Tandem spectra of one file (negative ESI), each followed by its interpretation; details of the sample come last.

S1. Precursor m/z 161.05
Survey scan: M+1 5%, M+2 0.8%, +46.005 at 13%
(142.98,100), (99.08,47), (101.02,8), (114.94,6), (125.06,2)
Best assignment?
Ion formula probably C6H9O5-. RT 12.3 min. Energy setting: 35.

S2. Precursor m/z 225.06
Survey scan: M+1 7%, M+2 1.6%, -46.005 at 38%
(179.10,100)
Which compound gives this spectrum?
Ion formula probably C7H13O8-. This scan alone may not settle the call. RT 12.4 min. Energy setting: 35.

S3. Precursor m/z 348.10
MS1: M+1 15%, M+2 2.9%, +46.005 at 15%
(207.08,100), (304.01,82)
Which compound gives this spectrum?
[M-H]- of C16H19N3O4S; a weak lead is Ampicillin, CC1(C)SC2C(NC(=O)C(N)c3ccccc3)C(=O)N2C1C(=O)O or something close to it. This scan alone may not settle the call. (p = 0.68). RT 12.4 min. Energy setting: 35.
Ranked candidates for C16H19N3O4S [M-H]-: 68% Ampicillin, CC1(C)SC2C(NC(=O)C(N)c3ccccc3)C(=O)N2C1C(=O)O; 3% Penicillin T, CC1(C)SC2C(NC(=O)Cc3ccc(N)cc3)C(=O)N2C1C(=O)O; 29% other

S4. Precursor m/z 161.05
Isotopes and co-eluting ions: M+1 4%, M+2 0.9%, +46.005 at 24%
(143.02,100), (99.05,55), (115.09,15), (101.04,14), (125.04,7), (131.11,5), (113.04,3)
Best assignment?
Ion formula probably C6H9O5-. This scan alone may not settle the call. RT 12.4 min. Energy setting: 35.

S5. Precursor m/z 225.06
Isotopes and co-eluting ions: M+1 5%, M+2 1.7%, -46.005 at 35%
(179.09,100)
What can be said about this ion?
Ion formula probably C7H13O8-. This scan alone may not settle the call. RT 12.5 min. Energy setting: 35.

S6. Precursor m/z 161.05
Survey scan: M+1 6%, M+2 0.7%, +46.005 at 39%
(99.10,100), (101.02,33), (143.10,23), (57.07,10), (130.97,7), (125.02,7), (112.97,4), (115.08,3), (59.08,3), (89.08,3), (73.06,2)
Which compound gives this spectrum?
Ion formula probably C6H9O5-. This scan alone may not settle the call. RT 12.5 min. Energy setting: 35.

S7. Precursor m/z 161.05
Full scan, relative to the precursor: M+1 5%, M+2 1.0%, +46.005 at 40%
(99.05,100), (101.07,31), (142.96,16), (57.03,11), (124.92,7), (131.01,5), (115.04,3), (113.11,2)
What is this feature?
Ion formula probably C6H9O5-. This scan alone may not settle the call. RT 12.5 min. Energy setting: 35.

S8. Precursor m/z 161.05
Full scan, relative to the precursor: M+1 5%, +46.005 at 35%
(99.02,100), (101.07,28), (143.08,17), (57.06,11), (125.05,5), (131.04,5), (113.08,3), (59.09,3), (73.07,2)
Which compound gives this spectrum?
Ion formula probably C6H9O5-. This scan alone may not settle the call. RT 12.6 min. Energy setting: 35.

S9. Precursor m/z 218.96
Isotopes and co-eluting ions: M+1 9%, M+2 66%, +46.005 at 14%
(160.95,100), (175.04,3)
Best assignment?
Ion formula probably C8H5Cl2O3-. This scan alone may not settle the call. RT 12.6 min. Energy setting: 35.

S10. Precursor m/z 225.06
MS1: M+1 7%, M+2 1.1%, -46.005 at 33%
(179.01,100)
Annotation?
Ion formula probably C7H13O8-. This scan alone may not settle the call. RT 12.6 min. Energy setting: 35.

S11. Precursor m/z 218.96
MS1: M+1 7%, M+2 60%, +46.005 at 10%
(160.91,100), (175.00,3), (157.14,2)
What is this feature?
Likely inorganic or metal-containing ion. (p = 0.65). RT 13.0 min. Energy setting: 35.

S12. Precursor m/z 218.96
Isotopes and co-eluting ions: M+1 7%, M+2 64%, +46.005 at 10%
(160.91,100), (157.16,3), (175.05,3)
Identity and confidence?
Likely inorganic or metal-containing ion. (p = 0.65). RT 13.0 min. Energy setting: 35.

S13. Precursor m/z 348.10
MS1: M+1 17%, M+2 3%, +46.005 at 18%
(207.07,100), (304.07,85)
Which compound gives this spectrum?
[M-H]- of C16H19N3O4S; a weak lead is Ampicillin, CC1(C)SC2C(NC(=O)C(N)c3ccccc3)C(=O)N2C1C(=O)O or something close to it. This scan alone may not settle the call. (p = 0.56). RT 13.0 min. Energy setting: 35.
Ranked candidates for C16H19N3O4S [M-H]-: 56% Ampicillin, CC1(C)SC2C(NC(=O)C(N)c3ccccc3)C(=O)N2C1C(=O)O; 6% CC1(C)SC2CN(NC(=O)Cc3ccccc3)C(=O)N2C1C(=O)O; 6% Penicillin T, CC1(C)SC2C(NC(=O)Cc3ccc(N)cc3)C(=O)N2C1C(=O)O; 4% cephradine, CC1=C(C(=O)O)N2C(=O)C(NC(=O)C(N)C3=CCC=CC3)C2SC1; 28% other

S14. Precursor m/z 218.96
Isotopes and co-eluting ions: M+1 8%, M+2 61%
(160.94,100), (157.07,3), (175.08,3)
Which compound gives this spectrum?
Likely inorganic or metal-containing ion. (p = 0.65). RT 13.0 min. Energy setting: 35.

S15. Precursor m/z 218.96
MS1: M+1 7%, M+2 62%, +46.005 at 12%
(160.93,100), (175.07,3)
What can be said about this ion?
Composition C8H5Cl2O3-; not identified further. This scan alone may not settle the call. RT 13.1 min. Energy setting: 35.

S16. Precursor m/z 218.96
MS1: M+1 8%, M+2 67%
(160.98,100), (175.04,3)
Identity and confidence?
Composition C8H5Cl2O3-; not identified further. This scan alone may not settle the call. RT 13.6 min. Energy setting: 35.

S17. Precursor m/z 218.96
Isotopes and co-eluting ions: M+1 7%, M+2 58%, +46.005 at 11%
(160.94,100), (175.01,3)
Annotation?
Composition C8H5Cl2O3-; not identified further. This scan alone may not settle the call. RT 13.6 min. Energy setting: 35.

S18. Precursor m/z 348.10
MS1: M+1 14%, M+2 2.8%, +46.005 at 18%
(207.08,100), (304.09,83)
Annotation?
[M-H]- of C16H19N3O4S; a weak lead is Ampicillin, CC1(C)SC2C(NC(=O)C(N)c3ccccc3)C(=O)N2C1C(=O)O or something close to it. This scan alone may not settle the call. (p = 0.56). RT 13.9 min. Energy setting: 35.
Ranked candidates for C16H19N3O4S [M-H]-: 56% Ampicillin, CC1(C)SC2C(NC(=O)C(N)c3ccccc3)C(=O)N2C1C(=O)O; 6% CC1(C)SC2CN(NC(=O)Cc3ccccc3)C(=O)N2C1C(=O)O; 6% Penicillin T, CC1(C)SC2C(NC(=O)Cc3ccc(N)cc3)C(=O)N2C1C(=O)O; 4% cephradine, CC1=C(C(=O)O)N2C(=O)C(NC(=O)C(N)C3=CCC=CC3)C2SC1; 28% other

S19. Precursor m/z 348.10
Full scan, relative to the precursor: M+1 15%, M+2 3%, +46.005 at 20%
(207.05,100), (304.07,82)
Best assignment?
[M-H]- of C16H19N3O4S; a weak lead is Ampicillin, CC1(C)SC2C(NC(=O)C(N)c3ccccc3)C(=O)N2C1C(=O)O or something close to it. This scan alone may not settle the call. (p = 0.56). RT 13.9 min. Energy setting: 35.
Ranked candidates for C16H19N3O4S [M-H]-: 56% Ampicillin, CC1(C)SC2C(NC(=O)C(N)c3ccccc3)C(=O)N2C1C(=O)O; 6% CC1(C)SC2CN(NC(=O)Cc3ccccc3)C(=O)N2C1C(=O)O; 6% Penicillin T, CC1(C)SC2C(NC(=O)Cc3ccc(N)cc3)C(=O)N2C1C(=O)O; 4% cephradine, CC1=C(C(=O)O)N2C(=O)C(NC(=O)C(N)C3=CCC=CC3)C2SC1; 28% other

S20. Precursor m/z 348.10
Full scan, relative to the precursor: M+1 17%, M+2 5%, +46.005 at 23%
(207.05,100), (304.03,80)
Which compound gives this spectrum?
[M-H]- of C16H19N3O4S; a weak lead is Ampicillin, CC1(C)SC2C(NC(=O)C(N)c3ccccc3)C(=O)N2C1C(=O)O or something close to it. This scan alone may not settle the call. (p = 0.56). RT 14.0 min. Energy setting: 35.
Ranked candidates for C16H19N3O4S [M-H]-: 56% Ampicillin, CC1(C)SC2C(NC(=O)C(N)c3ccccc3)C(=O)N2C1C(=O)O; 6% CC1(C)SC2CN(NC(=O)Cc3ccccc3)C(=O)N2C1C(=O)O; 6% Penicillin T, CC1(C)SC2C(NC(=O)Cc3ccc(N)cc3)C(=O)N2C1C(=O)O; 4% cephradine, CC1=C(C(=O)O)N2C(=O)C(NC(=O)C(N)C3=CCC=CC3)C2SC1; 28% other

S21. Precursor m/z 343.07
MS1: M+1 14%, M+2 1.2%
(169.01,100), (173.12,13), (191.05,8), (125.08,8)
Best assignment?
Ion formula probably C14H15O10-. This scan alone may not settle the call. (p = 0.88). RT 14.1 min. Energy setting: 35.
Ranked candidates for C14H16O10 [M-H]-: 21% Theogallin, O=C(OC1CC(O)(C(=O)O)CC(O)C1O)c1cc(O)c(O)c(O)c1; 3% 4-O-Galloylquinic acid, O=C(OC1C(O)CC(O)(C(=O)O)CC1O)c1cc(O)c(O)c(O)c1; 76% other

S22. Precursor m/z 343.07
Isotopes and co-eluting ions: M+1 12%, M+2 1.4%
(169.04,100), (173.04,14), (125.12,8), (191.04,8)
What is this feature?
Ion formula probably C14H15O10-. This scan alone may not settle the call. RT 14.1 min. Energy setting: 35.

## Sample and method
Listed for the study as a whole: Jatropha curcas, blank sample
Instrument: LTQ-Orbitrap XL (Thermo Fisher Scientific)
This injection: isolate: KDRI2022_SE15_JC0001; dev stage: stage 1 (female flower-buds); tissue: fruit; organism: Jatropha curcas
Data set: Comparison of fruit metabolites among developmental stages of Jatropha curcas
